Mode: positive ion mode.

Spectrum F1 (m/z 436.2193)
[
(84.042) 0.082,
(86.097) 0.091 [C5H12N+],
(89.071) 0.132 [C3H9N2O+],
(107.050) 0.073 [C7H7O+],
(110.061) 0.094 [C6H8NO+],
(114.052) 0.064,
(116.070) 0.682 [C5H10NO2+],
(117.076) 0.058,
(120.081) 1.000 [C8H10N+],
(121.084) 0.130,
(129.101) 0.128 [C6H13N2O+],
(136.076) 0.080 [C8H10NO+],
(138.053) 0.064,
(140.069) 0.065,
(156.064) 0.069,
(157.100) 0.126 [C12H13+],
(162.089) 0.056,
(166.050) 0.293 [C8H8NO3+],
(166.086) 0.422 [C9H12NO2+],
(172.111) 0.066,
(173.093) 0.140 [C7H13N2O3+],
(183.076) 0.474 [C8H11N2O3+],
(185.091) 0.282 [C8H13N2O3+],
(200.102) 0.671 [C8H14N3O3+],
(201.105) 0.120,
(203.101) 0.397,
(207.113) 0.159 [C11H15N2O2+],
(209.103) 0.147,
(213.085) 0.070,
(217.096) 0.381 [C10H11N5O+•],
(235.113) 0.084,
(254.112) 0.096 [C11H16N3O4+],
(271.138) 0.107 [C11H19N4O4+],
(304.131) 0.145,
(344.176) 0.066,
(382.194) 0.064
]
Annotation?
Ion formula probably C20H30N5O6+. tR 2.9 min.
Ranked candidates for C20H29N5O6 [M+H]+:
- 9% CC(N)C(=O)NC(CCC(N)=O)C(=O)NC(C)C(=O)NC(Cc1ccccc1)C(=O)O (in silico)
- 4% CC(NC(=O)C(N)CCC(N)=O)C(=O)NC(C)C(=O)NC(Cc1ccccc1)C(=O)O (in silico)
- 87% none of these

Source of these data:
Source given for the study: food metagenome
Instrument: maXis
Preparation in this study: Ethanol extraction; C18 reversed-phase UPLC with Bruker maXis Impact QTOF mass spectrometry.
Extract: ethanol
Method: C18 RP-UPLC, Bruker maXis Impact QTOF
Material: food
Study: ONR - Human Diet - QTOF
